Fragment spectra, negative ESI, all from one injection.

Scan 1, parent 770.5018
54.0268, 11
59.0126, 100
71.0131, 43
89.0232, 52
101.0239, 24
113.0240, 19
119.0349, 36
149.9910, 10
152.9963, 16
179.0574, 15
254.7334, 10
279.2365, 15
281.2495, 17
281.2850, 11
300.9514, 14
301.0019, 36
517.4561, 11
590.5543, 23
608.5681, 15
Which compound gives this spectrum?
No confident formula. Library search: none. The spectrum may be mixed. It comes off at 586 s. Collision energy 40.

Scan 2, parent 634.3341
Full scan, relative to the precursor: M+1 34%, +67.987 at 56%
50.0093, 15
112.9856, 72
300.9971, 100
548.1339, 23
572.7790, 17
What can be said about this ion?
Ranked ion formulas (unconfirmed): C39H47F3NOS- 0.08. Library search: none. It comes off at 586 s. Collision energy 40.

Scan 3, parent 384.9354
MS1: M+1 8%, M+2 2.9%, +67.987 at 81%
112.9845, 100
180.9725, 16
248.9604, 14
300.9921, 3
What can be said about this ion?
Reads as salt cluster ion (C6O6F9Na2-). Estimated probability 0.96. It comes off at 587 s. Collision energy 40.

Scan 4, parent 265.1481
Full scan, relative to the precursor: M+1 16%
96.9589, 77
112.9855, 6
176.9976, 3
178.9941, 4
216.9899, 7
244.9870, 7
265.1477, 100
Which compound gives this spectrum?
Ranked ion formulas (unconfirmed): C12H25O4S- 0.36. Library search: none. It comes off at 588 s. Collision energy 40.

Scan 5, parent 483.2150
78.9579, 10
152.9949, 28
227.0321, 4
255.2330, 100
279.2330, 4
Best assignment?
Best ion formula, uncertain: C22H37NaO8P-. This ion alone may not settle the call. The spectrum may be mixed. It comes off at 588 s. Collision energy 40.

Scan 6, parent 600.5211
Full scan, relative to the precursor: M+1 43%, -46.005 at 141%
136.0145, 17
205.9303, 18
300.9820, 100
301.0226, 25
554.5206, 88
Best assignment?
Best ion formula, uncertain: C35H70NO6-. Much of the strong signal is not assigned to this ion. It comes off at 588 s. Collision energy 40.

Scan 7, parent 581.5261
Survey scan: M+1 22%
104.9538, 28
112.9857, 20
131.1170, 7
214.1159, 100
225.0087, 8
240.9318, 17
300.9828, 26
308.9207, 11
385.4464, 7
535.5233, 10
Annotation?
Likely inorganic or metal-containing ion. Estimated probability 0.80. It comes off at 588 s. Collision energy 40.

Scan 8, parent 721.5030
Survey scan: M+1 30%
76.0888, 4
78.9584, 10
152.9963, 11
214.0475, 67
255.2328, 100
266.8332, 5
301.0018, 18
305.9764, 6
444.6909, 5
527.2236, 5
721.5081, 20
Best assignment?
Best ion formula, uncertain: C38H74O10P-. A better scan would help confirm this. It comes off at 591 s. Collision energy 40.

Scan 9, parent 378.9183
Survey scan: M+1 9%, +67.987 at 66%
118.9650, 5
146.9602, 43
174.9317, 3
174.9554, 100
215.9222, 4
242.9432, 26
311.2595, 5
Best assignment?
Likely inorganic or metal-containing ion. Estimated probability 0.80. It comes off at 591 s. Collision energy 40.

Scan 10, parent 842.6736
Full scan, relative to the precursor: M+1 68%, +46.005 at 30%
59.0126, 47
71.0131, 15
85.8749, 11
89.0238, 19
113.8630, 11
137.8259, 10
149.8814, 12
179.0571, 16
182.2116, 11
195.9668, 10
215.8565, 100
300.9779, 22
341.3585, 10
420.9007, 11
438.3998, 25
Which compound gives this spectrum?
Best ion formula, uncertain: C48H92NO10-. Much of the strong signal is not assigned to this ion. It comes off at 591 s. Collision energy 40.

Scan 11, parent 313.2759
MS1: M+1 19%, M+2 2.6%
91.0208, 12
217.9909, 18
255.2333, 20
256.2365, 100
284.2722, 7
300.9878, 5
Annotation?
Ion formula C19H37O3-; adduct and structure open. A better scan would help confirm this. Much of the strong signal is not assigned to this ion. It comes off at 591 s. Collision energy 40.

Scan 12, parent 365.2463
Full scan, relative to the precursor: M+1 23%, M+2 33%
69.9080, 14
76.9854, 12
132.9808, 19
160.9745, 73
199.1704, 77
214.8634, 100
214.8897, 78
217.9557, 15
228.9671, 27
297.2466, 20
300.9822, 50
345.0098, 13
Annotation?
Best ion formula, uncertain: C19H38ClO4-. This ion alone may not settle the call. It comes off at 592 s. Collision energy 40.

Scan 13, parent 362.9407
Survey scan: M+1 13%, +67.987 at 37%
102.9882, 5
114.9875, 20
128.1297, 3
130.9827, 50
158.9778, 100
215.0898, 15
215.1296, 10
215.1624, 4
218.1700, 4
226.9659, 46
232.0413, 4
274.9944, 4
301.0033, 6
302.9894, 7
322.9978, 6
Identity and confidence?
Likely inorganic or metal-containing ion. Estimated probability 0.80. It comes off at 592 s. Collision energy 40.

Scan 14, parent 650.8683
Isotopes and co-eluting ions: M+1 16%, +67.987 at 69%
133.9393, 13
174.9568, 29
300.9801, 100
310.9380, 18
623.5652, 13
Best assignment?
Likely inorganic or metal-containing ion. Estimated probability 0.80. It comes off at 592 s. Collision energy 40.

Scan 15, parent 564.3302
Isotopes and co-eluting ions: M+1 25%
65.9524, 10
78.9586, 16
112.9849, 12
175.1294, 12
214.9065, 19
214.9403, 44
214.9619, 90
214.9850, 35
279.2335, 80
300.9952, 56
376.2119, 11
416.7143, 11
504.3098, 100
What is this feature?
Best ion formula, uncertain: C27H51NO9P-. It comes off at 593 s. Collision energy 40.

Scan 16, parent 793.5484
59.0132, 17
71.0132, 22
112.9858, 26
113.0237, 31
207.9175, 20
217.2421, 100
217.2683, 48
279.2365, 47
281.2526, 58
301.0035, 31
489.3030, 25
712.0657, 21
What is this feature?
No confident formula. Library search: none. The spectrum may be mixed. It comes off at 593 s. Collision energy 40.

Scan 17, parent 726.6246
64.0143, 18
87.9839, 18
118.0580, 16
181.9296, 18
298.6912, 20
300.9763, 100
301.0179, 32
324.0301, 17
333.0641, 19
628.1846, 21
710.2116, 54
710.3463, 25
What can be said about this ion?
Best ion formula, uncertain: C43H84NO7-. This ion alone may not settle the call. Much of the strong signal is not assigned to this ion. The spectrum may be mixed. It comes off at 594 s. Collision energy 40.

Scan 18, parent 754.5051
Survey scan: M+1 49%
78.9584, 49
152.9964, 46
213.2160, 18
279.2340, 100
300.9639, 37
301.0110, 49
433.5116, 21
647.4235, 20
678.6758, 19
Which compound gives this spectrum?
Best ion formula, uncertain: C41H73NO9P-. A better scan would help confirm this. It comes off at 594 s. Collision energy 40.

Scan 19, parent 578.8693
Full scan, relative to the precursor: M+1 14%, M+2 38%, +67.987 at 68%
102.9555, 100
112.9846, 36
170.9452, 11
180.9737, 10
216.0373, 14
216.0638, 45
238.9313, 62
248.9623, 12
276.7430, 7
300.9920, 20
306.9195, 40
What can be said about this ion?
Likely inorganic or metal-containing ion. Estimated probability 0.80. It comes off at 595 s. Collision energy 40.

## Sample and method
Organism or sample type: Triticum aestivum
Mass spectrometer: Thermo Q Exactive HF-X Orbitrap
Run details: strain: Zhengmai 7698; extract: 80% methanol; method: negative polarity, C18; material: grain; cultivar: ZM7698; chromatography: Reversed phase; Thermo Hypersil GOLD C18 (100 x 2.1mm, 1.9um)
Dataset: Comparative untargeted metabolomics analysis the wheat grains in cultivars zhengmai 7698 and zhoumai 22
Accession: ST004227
